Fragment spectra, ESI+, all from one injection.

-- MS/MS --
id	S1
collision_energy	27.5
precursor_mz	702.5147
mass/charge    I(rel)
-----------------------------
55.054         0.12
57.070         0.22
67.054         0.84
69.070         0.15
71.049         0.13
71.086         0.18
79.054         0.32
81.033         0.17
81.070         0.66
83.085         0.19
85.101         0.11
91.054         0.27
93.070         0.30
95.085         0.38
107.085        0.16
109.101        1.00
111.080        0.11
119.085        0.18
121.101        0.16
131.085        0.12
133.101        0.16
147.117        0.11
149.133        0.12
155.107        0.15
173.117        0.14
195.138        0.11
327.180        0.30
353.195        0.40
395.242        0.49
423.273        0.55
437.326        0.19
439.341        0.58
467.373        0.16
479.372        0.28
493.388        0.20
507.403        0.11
Low-mass fragments fit 173.117 C9H17O3+, 155.107 C9H15O2+, 147.117 C11H15+, 133.101 C10H13+, 131.085 C10H11+, 119.085 C9H11+, 111.080 C7H11O+, 109.101 C8H13+, 107.085 C8H11+, 95.085 C7H11+, 93.070 C7H9+, 91.054 C7H7+, 85.101 C6H13+, 83.085 C6H11+, 81.070 C6H9+, 81.033 C5H5O+, 79.054 C6H7+, 71.086 C5H11+, 71.049 C4H7O+, 69.070 C5H9+, 67.054 C5H7+, 57.070 C4H9+, 55.054 C4H7+.

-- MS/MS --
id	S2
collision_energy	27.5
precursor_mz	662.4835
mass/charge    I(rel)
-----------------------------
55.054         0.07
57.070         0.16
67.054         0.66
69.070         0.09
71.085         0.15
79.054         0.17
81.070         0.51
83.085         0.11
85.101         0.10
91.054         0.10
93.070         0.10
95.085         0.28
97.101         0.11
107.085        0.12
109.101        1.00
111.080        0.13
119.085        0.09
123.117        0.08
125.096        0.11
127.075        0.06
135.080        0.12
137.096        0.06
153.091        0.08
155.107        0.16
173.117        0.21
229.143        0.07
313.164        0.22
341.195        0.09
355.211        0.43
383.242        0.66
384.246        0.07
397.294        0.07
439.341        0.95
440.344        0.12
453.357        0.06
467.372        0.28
Low-mass fragments fit 173.117 C9H17O3+, 155.107 C9H15O2+, 153.091 C9H13O2+, 137.096 C9H13O+, 135.080 C9H11O+, 127.075 C7H11O2+, 125.096 C8H13O+, 119.085 C9H11+, 111.080 C7H11O+, 109.101 C8H13+, 107.085 C8H11+, 97.101 C7H13+, 95.085 C7H11+, 93.070 C7H9+, 91.054 C7H7+, 85.101 C6H13+, 83.085 C6H11+, 81.070 C6H9+, 79.054 C6H7+, 71.085 C5H11+, 69.070 C5H9+, 67.054 C5H7+, 57.070 C4H9+, 55.054 C4H7+.

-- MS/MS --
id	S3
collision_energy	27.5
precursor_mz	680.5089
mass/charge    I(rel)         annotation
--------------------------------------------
57.070         0.13           C4H9+
59.060         0.08
67.054         0.58           C5H7+
69.070         0.08           C5H9+
71.085         0.13           C5H11+
79.054         0.17           C6H7+
81.070         0.33           C6H9+
83.086         0.19           C6H11+
91.054         0.28           C7H7+
93.070         0.36           C7H9+
95.049         0.32           C6H7O+
95.085         0.30           C7H11+
97.065         0.09           C6H9O+
105.070        0.09           C8H9+
107.085        0.14           C8H11+
109.101        0.66           C8H13+
111.080        0.14           C7H11O+
117.070        0.17           C9H9+
119.085        0.10           C9H11+
121.065        0.11           C8H9O+
133.101        0.25           C10H13+
135.117        0.08           C10H15+
139.075        0.20           C8H11O2+
149.132        0.11           C11H17+
155.106        0.08           C9H15O2+
161.096        0.09           C11H13O+
173.117        0.10           C9H17O3+
195.138        0.20           C12H19O2+
383.243        0.23           C21H35O6+
407.242        1.00           C23H35O6+
408.245        0.10
451.341        0.46           C27H47O5+
467.371        0.46           C28H51O5+
468.375        0.08
491.373        0.28           C30H51O5+
507.404        0.33           C31H55O5+
Ion formula probably C39H70NO8+.

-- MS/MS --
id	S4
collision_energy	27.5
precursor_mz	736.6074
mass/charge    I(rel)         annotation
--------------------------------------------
55.054         0.12           C4H7+
57.070         0.23           C4H9+
67.054         0.96           C5H7+
69.070         0.22           C5H9+
71.085         0.21           C5H11+
79.054         0.24           C6H7+
81.070         1.00           C6H9+
83.085         0.27           C6H11+
85.101         0.18           C6H13+
91.054         0.20           C7H7+
93.070         0.37           C7H9+
95.085         0.63           C7H11+
97.101         0.11           C7H13+
105.070        0.08           C8H9+
107.085        0.28           C8H11+
109.101        0.80           C8H13+
117.070        0.08           C9H9+
119.085        0.10           C9H11+
121.101        0.17
123.117        0.13
131.086        0.10           C10H11+
133.101        0.22           C10H13+
135.117        0.16           C10H15+
149.132        0.16           C11H17+
155.106        0.13           C9H15O2+
159.117        0.09           C12H15+
195.138        0.24           C12H19O2+
439.341        0.66           C26H47O5+
440.343        0.09
463.296        0.44
464.306        0.08
491.373        0.51           C30H51O5+
492.375        0.08
507.404        0.66           C31H55O5+
508.407        0.13
547.473        0.18           C35H63O4+
Likely formula C44H78O7 ([M+NH4]+, ion C44H82NO7+). Estimated probability 0.96.
Candidates for C44H78O7 [M+NH4]+, with the chance of each: CCC=CCCCCOC(CCCCC(=O)OCC(CO)COC(=O)CCCCCCCC=CCC=CCCCCC)OCCCCC=CCC (9%); CCCCCC=CCC=CCCCCCCCC(=O)OCC(CO)COC(=O)CCC(OCCC=CCCCCC)OCCC=CCCCCC (8%); other (83%)

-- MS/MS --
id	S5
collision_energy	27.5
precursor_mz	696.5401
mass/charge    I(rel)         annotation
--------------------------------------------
55.055         0.13           C4H7+
57.070         0.23           C4H9+
67.054         0.96           C5H7+
69.070         0.18           C5H9+
71.085         0.19           C5H11+
79.054         0.18           C6H7+
81.070         0.69           C6H9+
83.085         0.18           C6H11+
85.065         0.11           C5H9O+
85.101         0.14           C6H13+
91.054         0.18           C7H7+
93.070         0.28           C7H9+
95.085         0.47           C7H11+
97.101         0.15           C7H13+
107.085        0.14           C8H11+
109.101        0.96           C8H13+
111.080        0.10           C7H11O+
119.086        0.09           C9H11+
121.101        0.12
123.116        0.10
133.101        0.16           C10H13+
135.116        0.13           C10H15+
149.132        0.13           C11H17+
155.106        0.17           C9H15O2+
173.117        0.13           C9H17O3+
195.138        0.30           C12H19O2+
383.240        0.13
397.294        0.11           C23H41O5+
423.272        1.00
424.276        0.18
439.341        0.22           C26H47O5+
451.295        0.19
467.372        0.85           C28H51O5+
468.375        0.16
479.372        0.22           C29H51O5+
507.403        0.37           C31H55O5+
Ion formula probably C40H74NO8+. Estimated probability 0.63.

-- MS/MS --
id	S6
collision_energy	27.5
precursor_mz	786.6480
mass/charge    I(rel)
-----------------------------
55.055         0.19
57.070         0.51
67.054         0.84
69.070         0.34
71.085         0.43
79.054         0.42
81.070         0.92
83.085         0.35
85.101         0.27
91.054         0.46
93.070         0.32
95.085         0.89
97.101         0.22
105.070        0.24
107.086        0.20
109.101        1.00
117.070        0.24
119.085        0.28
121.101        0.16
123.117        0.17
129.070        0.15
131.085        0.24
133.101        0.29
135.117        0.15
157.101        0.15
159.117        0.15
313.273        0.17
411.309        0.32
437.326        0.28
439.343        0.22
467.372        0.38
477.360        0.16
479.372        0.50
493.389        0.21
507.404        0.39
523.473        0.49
Low-mass fragments fit 159.117 C12H15+, 157.101 C12H13+, 135.117 C10H15+, 133.101 C10H13+, 131.085 C10H11+, 129.070 C10H9+, 119.085 C9H11+, 117.070 C9H9+, 109.101 C8H13+, 107.086 C8H11+, 105.070 C8H9+, 97.101 C7H13+, 95.085 C7H11+, 93.070 C7H9+, 91.054 C7H7+, 85.101 C6H13+, 83.085 C6H11+, 81.070 C6H9+, 79.054 C6H7+, 71.085 C5H11+, 69.070 C5H9+, 67.054 C5H7+, 57.070 C4H9+, 55.055 C4H7+.

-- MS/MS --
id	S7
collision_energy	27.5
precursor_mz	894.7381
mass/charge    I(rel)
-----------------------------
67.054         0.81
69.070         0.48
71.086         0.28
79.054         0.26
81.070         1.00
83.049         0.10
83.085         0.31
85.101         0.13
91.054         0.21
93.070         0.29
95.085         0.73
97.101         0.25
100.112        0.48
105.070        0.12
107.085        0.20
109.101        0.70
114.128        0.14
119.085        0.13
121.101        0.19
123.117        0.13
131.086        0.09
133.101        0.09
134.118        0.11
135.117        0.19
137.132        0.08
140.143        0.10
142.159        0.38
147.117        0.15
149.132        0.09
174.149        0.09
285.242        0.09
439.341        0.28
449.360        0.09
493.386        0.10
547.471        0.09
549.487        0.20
Low-mass fragments fit 174.149 C9H20NO2+, 149.132 C11H17+, 147.117 C11H15+, 142.159 C9H20N+, 140.143 C9H18N+, 137.132 C10H17+, 135.117 C10H15+, 134.118 C6H16NO2+, 133.101 C10H13+, 131.086 C10H11+, 119.085 C9H11+, 114.128 C7H16N+, 109.101 C8H13+, 107.085 C8H11+, 105.070 C8H9+, 100.112 C6H14N+, 97.101 C7H13+, 95.085 C7H11+, 93.070 C7H9+, 91.054 C7H7+, 85.101 C6H13+, 83.085 C6H11+, 83.049 C5H7O+, 81.070 C6H9+, 79.054 C6H7+, 71.086 C5H11+, 69.070 C5H9+, 67.054 C5H7+.

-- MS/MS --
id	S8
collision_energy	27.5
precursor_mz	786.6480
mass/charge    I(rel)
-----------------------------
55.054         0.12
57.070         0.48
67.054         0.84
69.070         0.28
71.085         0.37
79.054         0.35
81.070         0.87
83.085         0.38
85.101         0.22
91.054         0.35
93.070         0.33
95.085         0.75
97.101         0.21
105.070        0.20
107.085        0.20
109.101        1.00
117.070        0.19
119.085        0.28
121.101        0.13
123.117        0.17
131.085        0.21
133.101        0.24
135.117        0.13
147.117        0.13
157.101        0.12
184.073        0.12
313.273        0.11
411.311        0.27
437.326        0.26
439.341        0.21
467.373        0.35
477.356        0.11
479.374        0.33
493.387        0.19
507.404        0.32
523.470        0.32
Low-mass fragments fit 157.101 C12H13+, 147.117 C11H15+, 135.117 C10H15+, 133.101 C10H13+, 131.085 C10H11+, 119.085 C9H11+, 117.070 C9H9+, 109.101 C8H13+, 107.085 C8H11+, 105.070 C8H9+, 97.101 C7H13+, 95.085 C7H11+, 93.070 C7H9+, 91.054 C7H7+, 85.101 C6H13+, 83.085 C6H11+, 81.070 C6H9+, 79.054 C6H7+, 71.085 C5H11+, 69.070 C5H9+, 67.054 C5H7+, 57.070 C4H9+, 55.054 C4H7+.

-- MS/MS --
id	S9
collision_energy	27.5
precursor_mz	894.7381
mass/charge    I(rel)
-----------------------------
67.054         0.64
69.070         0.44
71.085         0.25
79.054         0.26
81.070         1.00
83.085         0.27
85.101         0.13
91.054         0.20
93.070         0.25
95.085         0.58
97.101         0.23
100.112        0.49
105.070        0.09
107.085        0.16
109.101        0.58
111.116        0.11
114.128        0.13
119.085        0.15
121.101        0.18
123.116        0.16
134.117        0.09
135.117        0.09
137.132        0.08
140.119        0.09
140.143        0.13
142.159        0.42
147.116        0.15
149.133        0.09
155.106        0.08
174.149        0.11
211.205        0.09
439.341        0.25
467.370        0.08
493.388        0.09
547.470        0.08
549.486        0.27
Low-mass fragments fit 174.149 C9H20NO2+, 155.106 C9H15O2+, 149.133 C11H17+, 147.116 C11H15+, 142.159 C9H20N+, 140.143 C9H18N+, 137.132 C10H17+, 135.117 C10H15+, 134.117 C6H16NO2+, 119.085 C9H11+, 114.128 C7H16N+, 111.116 C8H15+, 109.101 C8H13+, 107.085 C8H11+, 105.070 C8H9+, 100.112 C6H14N+, 97.101 C7H13+, 95.085 C7H11+, 93.070 C7H9+, 91.054 C7H7+, 85.101 C6H13+, 83.085 C6H11+, 81.070 C6H9+, 79.054 C6H7+, 71.085 C5H11+, 69.070 C5H9+, 67.054 C5H7+.

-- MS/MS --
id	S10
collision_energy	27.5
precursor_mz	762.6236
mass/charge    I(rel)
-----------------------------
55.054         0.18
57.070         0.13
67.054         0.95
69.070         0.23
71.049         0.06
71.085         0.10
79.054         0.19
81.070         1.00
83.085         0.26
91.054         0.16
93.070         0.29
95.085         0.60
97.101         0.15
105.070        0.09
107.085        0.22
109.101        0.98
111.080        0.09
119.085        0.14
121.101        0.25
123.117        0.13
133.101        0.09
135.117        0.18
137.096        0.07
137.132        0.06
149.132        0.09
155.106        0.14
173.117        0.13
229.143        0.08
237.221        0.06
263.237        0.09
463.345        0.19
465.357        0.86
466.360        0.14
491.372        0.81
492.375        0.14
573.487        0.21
Low-mass fragments fit 173.117 C9H17O3+, 155.106 C9H15O2+, 149.132 C11H17+, 137.132 C10H17+, 137.096 C9H13O+, 135.117 C10H15+, 133.101 C10H13+, 119.085 C9H11+, 111.080 C7H11O+, 109.101 C8H13+, 107.085 C8H11+, 105.070 C8H9+, 97.101 C7H13+, 95.085 C7H11+, 93.070 C7H9+, 91.054 C7H7+, 83.085 C6H11+, 81.070 C6H9+, 79.054 C6H7+, 71.085 C5H11+, 71.049 C4H7O+, 69.070 C5H9+, 67.054 C5H7+, 57.070 C4H9+, 55.054 C4H7+.

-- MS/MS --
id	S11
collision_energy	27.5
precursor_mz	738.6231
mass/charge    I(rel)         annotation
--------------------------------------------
55.055         0.14           C4H7+
57.070         0.27           C4H9+
59.061         0.21
60.056         0.20
60.081         0.12
67.054         0.92           C5H7+
69.070         0.25           C5H9+
71.086         0.24           C5H11+
79.054         0.23           C6H7+
81.070         0.80           C6H9+
83.085         0.33           C6H11+
85.101         0.17           C6H13+
91.054         0.19           C7H7+
93.070         0.28           C7H9+
95.085         0.53           C7H11+
97.101         0.16           C7H13+
107.085        0.18           C8H11+
109.101        1.00           C8H13+
119.085        0.13           C9H11+
121.101        0.16
133.101        0.12           C10H13+
135.117        0.23           C10H15+
149.132        0.12           C11H17+
155.107        0.16           C9H15O2+
195.137        0.20           C12H19O2+
439.341        0.54           C26H47O5+
464.308        0.26
465.307        0.18
465.362        0.46
467.373        0.42           C28H51O5+
493.388        0.34           C30H53O5+
507.402        0.11
508.407        0.34
509.411        0.48
521.419        0.14           C32H57O5+
549.488        0.26           C35H65O4+
Ion formula probably C44H84NO7+.

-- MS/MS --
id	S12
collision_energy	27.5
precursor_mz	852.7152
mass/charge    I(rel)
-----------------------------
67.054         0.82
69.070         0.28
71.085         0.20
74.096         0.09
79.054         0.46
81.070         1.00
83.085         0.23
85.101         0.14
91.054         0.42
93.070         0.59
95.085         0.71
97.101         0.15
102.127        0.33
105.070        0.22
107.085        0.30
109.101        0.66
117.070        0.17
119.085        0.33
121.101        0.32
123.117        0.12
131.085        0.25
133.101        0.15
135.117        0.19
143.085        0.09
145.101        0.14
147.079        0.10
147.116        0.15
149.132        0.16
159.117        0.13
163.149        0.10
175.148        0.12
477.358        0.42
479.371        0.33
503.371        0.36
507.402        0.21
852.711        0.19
Ion formula probably C53H96NaO6+.

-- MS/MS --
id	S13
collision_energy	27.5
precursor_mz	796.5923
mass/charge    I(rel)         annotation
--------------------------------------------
57.070         0.22           C4H9+
67.054         0.97           C5H7+
69.070         0.26           C5H9+
71.085         0.23           C5H11+
79.054         0.28           C6H7+
81.070         0.98           C6H9+
83.085         0.28           C6H11+
85.101         0.11           C6H13+
91.054         0.31           C7H7+
93.070         0.38           C7H9+
95.085         0.73           C7H11+
97.101         0.16           C7H13+
102.128        0.33
107.085        0.35           C8H11+
109.101        0.92           C8H13+
119.085        0.13           C9H11+
121.101        0.28
123.117        0.15
131.085        0.14           C10H11+
133.101        0.24           C10H13+
135.116        0.20           C10H15+
149.133        0.19           C11H17+
159.117        0.12           C12H15+
173.117        0.10           C9H17O3+
195.138        0.14           C12H19O2+
423.273        1.00           C24H39O6+
463.306        0.13           C27H43O6+
467.372        0.19           C28H51O5+
491.372        0.70           C30H51O5+
492.374        0.11
496.445        0.12
497.444        0.10
522.456        0.14
523.462        0.12
531.404        0.47           C33H55O5+
533.419        0.17           C33H57O5+
Ion formula probably C45H82NO10+. Estimated probability 0.77.

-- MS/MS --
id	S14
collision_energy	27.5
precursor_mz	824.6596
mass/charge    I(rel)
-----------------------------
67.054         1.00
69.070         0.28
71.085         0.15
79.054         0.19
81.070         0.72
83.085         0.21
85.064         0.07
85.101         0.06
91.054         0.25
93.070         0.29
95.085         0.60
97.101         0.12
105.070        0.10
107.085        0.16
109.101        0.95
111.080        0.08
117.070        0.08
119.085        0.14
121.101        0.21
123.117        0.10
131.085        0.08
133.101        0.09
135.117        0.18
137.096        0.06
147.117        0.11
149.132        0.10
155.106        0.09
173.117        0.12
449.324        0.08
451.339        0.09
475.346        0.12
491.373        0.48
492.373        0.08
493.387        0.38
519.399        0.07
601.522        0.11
Low-mass fragments fit 173.117 C9H17O3+, 155.106 C9H15O2+, 149.132 C11H17+, 147.117 C11H15+, 137.096 C9H13O+, 135.117 C10H15+, 133.101 C10H13+, 131.085 C10H11+, 119.085 C9H11+, 117.070 C9H9+, 111.080 C7H11O+, 109.101 C8H13+, 107.085 C8H11+, 105.070 C8H9+, 97.101 C7H13+, 95.085 C7H11+, 93.070 C7H9+, 91.054 C7H7+, 85.101 C6H13+, 85.064 C5H9O+, 83.085 C6H11+, 81.070 C6H9+, 79.054 C6H7+, 71.085 C5H11+, 69.070 C5H9+, 67.054 C5H7+.

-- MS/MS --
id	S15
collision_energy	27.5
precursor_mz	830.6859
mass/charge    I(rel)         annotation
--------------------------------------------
67.054         0.79           C5H7+
69.070         0.33           C5H9+
71.049         0.06           C4H7O+
79.054         0.34           C6H7+
81.070         1.00           C6H9+
83.085         0.34           C6H11+
91.054         0.28           C7H7+
93.070         0.54           C7H9+
95.049         0.06           C6H7O+
95.085         0.59           C7H11+
97.065         0.12           C6H9O+
97.101         0.11           C7H13+
105.070        0.12           C8H9+
107.085        0.35           C8H11+
109.101        0.35           C8H13+
111.080        0.08           C7H11O+
117.070        0.13           C9H9+
119.085        0.09           C9H11+
121.101        0.32
123.117        0.10
131.086        0.13           C10H11+
133.101        0.26           C10H13+
135.117        0.30           C10H15+
147.117        0.06           C11H15+
149.132        0.21           C11H17+
159.117        0.12           C12H15+
161.133        0.06           C12H17+
195.138        0.25           C12H19O2+
265.253        0.06
507.406        0.06
508.405        0.07
531.404        0.70           C33H55O5+
532.406        0.13
533.420        0.48           C33H57O5+
534.423        0.09
601.518        0.27           C39H69O4+
Tentatively 16:0-Glc-Stigmasterol, CCCCCCCCCCCCCCCC(=O)OCC1OC(OC2CCC3(C)C(=CCC4C3CCC3(C)C(C(C)C=CC(CC)C(C)C)CCC43)C2)C(O)C(O)C1O or a related isomer (C51H88O7, [M+NH4]+). This spectrum alone may not be enough to confirm it. Estimated probability 0.53.
Candidates for C51H88O7 [M+NH4]+, with the chance of each: 16:0-Glc-Stigmasterol, CCCCCCCCCCCCCCCC(=O)OCC1OC(OC2CCC3(C)C(=CCC4C3CCC3(C)C(C(C)C=CC(CC)C(C)C)CCC43)C2)C(O)C(O)C1O (32%); CCCCCCCCCCCCCCCCC(=O)OCC1OC(OC2CCC3(C)C(=CCC4C3CCC3(C)C(C(C)C=CC(C)C(C)C)CCC43)C2)C(O)C(O)C1O (5%); other (63%)
